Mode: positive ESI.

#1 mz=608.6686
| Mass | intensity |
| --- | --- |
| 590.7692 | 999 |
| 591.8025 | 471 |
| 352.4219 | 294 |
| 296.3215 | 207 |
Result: Ion formula probably C41H86NO+. Eluted at 27.9 min.

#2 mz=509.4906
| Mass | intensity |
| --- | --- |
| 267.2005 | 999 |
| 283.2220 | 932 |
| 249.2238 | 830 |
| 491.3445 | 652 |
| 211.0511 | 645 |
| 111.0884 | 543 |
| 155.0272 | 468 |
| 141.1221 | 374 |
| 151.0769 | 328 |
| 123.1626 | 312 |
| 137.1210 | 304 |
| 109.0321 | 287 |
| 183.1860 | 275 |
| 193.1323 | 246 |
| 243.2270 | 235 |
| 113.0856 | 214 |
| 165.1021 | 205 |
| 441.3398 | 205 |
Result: Small ions: 165.1021 C9H13N2O+. Eluted at 28.1 min.

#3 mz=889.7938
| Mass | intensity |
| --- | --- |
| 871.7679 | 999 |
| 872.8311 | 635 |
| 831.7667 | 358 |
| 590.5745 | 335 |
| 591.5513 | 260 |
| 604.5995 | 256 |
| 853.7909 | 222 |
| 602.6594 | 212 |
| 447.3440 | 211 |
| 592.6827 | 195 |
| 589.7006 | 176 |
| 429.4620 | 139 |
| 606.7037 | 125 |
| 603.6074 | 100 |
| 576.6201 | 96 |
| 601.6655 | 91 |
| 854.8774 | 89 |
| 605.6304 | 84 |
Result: Ion formula probably C55H105N2O6+. This ion alone may not settle the call. Eluted at 27.9 min.

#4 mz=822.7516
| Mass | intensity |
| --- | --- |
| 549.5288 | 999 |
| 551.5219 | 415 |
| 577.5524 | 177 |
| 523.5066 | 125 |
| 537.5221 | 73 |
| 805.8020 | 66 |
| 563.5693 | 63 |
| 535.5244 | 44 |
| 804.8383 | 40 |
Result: Ion formula probably C51H100NO6+. A better scan would help confirm this. Eluted at 28.1 min.

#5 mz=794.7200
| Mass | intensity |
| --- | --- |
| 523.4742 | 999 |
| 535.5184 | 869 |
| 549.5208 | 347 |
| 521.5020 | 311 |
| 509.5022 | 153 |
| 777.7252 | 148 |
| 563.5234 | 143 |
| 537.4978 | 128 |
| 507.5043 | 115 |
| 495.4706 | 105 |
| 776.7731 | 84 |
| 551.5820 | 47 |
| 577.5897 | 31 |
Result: Ion formula probably C49H96NO6+. Eluted at 27.3 min.

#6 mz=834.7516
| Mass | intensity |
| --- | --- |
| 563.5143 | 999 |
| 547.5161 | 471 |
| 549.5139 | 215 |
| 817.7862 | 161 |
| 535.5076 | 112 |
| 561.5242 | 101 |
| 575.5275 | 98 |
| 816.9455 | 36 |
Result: Ion formula probably C52H100NO6+. Eluted at 27.5 min.

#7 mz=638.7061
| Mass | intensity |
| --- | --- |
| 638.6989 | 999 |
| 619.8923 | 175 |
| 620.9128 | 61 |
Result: Likely inorganic or metal-containing ion. A better scan would help confirm this. Eluted at 28.1 min.

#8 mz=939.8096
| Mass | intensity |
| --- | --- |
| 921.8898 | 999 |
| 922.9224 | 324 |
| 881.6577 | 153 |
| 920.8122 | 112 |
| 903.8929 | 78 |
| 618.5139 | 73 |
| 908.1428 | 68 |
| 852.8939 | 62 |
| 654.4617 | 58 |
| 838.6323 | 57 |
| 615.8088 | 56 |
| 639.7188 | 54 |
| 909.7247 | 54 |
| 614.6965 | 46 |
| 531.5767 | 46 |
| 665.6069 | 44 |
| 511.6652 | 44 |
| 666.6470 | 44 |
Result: Ion formula probably C59H107N2O6+. This ion alone may not settle the call. Eluted at 27.6 min.

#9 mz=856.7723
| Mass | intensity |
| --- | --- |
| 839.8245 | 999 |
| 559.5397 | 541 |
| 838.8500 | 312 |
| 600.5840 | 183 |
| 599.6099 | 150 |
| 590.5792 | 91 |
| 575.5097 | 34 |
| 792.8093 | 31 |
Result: Ion formula probably C55H102NO5+. A better scan would help confirm this. Eluted at 27.8 min.

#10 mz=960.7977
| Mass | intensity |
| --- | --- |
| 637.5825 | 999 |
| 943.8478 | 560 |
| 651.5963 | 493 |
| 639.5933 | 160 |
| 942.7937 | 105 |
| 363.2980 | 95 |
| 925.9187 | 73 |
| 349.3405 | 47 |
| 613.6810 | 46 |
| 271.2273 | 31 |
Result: Composition C62H106NO6+; not identified further. A better scan would help confirm this. Eluted at 27.7 min.

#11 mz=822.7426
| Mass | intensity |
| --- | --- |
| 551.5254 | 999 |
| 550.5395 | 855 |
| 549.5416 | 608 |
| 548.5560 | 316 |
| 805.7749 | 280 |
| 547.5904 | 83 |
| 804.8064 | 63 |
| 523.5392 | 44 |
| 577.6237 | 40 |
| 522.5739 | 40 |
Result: Ion formula probably C51H98NO6+. The selected precursor is its M+2 isotope peak. Eluted at 27.4 min.

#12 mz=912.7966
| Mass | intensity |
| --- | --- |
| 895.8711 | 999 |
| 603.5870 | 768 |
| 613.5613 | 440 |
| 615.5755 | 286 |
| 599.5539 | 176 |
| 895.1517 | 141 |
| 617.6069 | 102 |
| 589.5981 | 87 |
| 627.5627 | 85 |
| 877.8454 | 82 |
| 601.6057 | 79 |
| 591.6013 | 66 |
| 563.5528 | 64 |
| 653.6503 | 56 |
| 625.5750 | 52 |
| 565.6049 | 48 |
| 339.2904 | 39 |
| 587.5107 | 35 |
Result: Ion formula probably C58H106NO6+. Likely class: Glycerolipids. Eluted at 27.8 min.
Peaks: 625.5750 = C39H77O5+; 603.5870 = C44H75+; 563.5528 = C41H71+

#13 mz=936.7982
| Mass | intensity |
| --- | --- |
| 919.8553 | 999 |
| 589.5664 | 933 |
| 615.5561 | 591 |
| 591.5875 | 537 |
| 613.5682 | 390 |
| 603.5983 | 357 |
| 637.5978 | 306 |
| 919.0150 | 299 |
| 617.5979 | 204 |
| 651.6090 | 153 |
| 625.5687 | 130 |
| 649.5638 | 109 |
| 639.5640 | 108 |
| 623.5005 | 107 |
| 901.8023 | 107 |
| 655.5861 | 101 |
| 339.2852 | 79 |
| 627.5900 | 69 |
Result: Ion formula probably C60H106NO6+. Likely class: Glycerolipids. Eluted at 27.8 min.
Peaks: 655.5861 = C40H79O6+; 649.5638 = C40H75NO5+•; 627.5900 = C39H79O5+; 623.5005 = C41H67O4+; 617.5979 = C45H77+; 615.5561 = C37H75O6+; 613.5682 = C45H73+; 591.5875 = C43H75+; 589.5664 = C43H73+

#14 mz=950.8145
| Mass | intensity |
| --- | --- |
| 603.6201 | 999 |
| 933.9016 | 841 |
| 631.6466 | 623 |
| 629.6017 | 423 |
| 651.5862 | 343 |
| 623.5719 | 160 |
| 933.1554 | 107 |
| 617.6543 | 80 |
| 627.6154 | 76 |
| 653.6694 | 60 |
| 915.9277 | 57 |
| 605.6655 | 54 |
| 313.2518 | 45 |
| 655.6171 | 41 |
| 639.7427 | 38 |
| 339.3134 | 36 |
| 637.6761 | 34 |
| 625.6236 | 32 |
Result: Ion formula probably C61H108NO6+. Eluted at 28.0 min.

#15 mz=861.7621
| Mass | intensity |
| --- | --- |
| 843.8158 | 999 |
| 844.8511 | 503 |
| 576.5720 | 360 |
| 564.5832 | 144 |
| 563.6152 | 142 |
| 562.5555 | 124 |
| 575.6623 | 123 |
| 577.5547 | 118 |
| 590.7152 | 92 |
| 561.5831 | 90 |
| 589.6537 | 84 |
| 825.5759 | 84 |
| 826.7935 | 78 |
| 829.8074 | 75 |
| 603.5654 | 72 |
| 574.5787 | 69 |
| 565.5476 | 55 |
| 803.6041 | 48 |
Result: Ion formula probably C53H101N2O6+. This ion alone may not settle the call. Eluted at 27.4 min.

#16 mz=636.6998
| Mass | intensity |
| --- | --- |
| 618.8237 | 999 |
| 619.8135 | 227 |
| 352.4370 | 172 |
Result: Likely inorganic or metal-containing ion. A better scan would help confirm this. Eluted at 27.9 min.

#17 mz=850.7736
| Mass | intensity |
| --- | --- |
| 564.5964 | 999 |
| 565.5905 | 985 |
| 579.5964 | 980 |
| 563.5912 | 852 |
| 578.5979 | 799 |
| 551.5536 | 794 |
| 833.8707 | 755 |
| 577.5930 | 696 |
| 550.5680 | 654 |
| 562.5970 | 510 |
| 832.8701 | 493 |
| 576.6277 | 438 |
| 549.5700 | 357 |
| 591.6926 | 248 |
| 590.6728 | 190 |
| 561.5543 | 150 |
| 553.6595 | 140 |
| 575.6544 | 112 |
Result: Ion formula probably C53H102NO6+. The selected precursor is its M+2 isotope peak. Eluted at 27.8 min.

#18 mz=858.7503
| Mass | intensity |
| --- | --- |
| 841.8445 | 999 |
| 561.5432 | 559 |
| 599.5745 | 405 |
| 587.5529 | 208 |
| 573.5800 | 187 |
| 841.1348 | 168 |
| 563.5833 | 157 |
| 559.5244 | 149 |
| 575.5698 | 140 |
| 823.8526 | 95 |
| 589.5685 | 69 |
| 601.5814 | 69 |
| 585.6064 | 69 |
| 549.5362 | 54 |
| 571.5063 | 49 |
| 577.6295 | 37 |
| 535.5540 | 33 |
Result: Ion formula probably C54H100NO6+. Eluted at 27.3 min.

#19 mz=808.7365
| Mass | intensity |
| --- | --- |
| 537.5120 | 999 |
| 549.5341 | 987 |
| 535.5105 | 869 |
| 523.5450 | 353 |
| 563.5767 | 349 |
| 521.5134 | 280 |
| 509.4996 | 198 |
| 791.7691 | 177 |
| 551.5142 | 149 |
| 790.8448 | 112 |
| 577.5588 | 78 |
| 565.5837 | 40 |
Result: Ion formula probably C50H98NO6+. Eluted at 27.6 min.

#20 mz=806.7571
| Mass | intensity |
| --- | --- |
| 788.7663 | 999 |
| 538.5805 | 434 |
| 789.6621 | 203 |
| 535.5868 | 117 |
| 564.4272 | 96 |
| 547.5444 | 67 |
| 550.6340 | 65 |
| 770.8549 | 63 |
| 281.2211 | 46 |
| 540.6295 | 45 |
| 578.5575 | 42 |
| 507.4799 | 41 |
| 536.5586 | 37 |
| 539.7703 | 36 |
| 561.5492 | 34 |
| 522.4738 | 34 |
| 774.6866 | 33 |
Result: Ion formula probably C51H100NO5+. Eluted at 28.2 min.

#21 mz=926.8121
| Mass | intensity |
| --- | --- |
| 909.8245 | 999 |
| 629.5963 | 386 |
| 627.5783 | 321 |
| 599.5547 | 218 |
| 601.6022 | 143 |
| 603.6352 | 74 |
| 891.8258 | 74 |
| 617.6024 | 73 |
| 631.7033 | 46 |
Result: Ion formula probably C59H108NO6+. A better scan would help confirm this. Some main peaks are unassigned, so the spectrum may be mixed. Eluted at 28.0 min.

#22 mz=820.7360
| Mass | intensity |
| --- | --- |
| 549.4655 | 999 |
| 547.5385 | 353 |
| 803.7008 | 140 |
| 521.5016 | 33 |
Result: Ion formula probably C51H98NO6+. A better scan would help confirm this. Some main peaks are unassigned, so the spectrum may be mixed. Eluted at 27.4 min.

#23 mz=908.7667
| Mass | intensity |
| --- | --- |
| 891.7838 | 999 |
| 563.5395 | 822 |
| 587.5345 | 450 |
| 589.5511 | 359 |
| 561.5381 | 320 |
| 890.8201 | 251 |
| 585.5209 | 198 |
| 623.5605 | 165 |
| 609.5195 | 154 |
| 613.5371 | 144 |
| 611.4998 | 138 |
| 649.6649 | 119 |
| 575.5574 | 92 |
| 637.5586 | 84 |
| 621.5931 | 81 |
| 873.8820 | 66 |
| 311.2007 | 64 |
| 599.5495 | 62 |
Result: Ion formula probably C58H102NO6+. Likely class: Glycerolipids. Eluted at 27.3 min.
Peaks: 649.6649 = C47H85+; 623.5605 = C39H75O5+; 621.5931 = C44H77O+; 613.5371 = C37H73O6+; 611.4998 = C40H67O4+; 589.5511 = C39H73O3+; 585.5209 = C39H69O3+; 563.5395 = C37H71O3+; 561.5381 = C41H69+; 311.2007 = C21H27O2+

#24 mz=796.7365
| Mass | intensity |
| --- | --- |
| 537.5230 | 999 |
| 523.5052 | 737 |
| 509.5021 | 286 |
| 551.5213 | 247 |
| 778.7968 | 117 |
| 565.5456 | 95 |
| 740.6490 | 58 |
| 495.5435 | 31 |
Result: Ion formula probably C49H98NO6+. Eluted at 27.8 min.
Peaks: 537.5230 = C35H69O3+; 523.5052 = C34H67O3+

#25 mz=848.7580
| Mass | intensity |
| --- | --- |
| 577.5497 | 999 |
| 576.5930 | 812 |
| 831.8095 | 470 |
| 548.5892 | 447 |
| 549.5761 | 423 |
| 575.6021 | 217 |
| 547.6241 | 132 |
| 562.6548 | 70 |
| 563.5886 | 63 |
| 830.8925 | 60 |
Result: Composition C53H100NO6+; not identified further. The selected precursor is its M+2 isotope peak. Eluted at 27.3 min.

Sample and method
Source given for the study: soil microbial community
Acquired on: LTQ Orbitrap Velos Pro
Run details: material: arid grassland soil; treatment: rewetting with water to 19% gravimetric water; time: 30 min after wet-up; method: LC-MS/MS positive mode, reversed-phase lipidomics
Project: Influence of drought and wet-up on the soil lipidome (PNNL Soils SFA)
Keywords: soil lipidomics, drought, wet-up
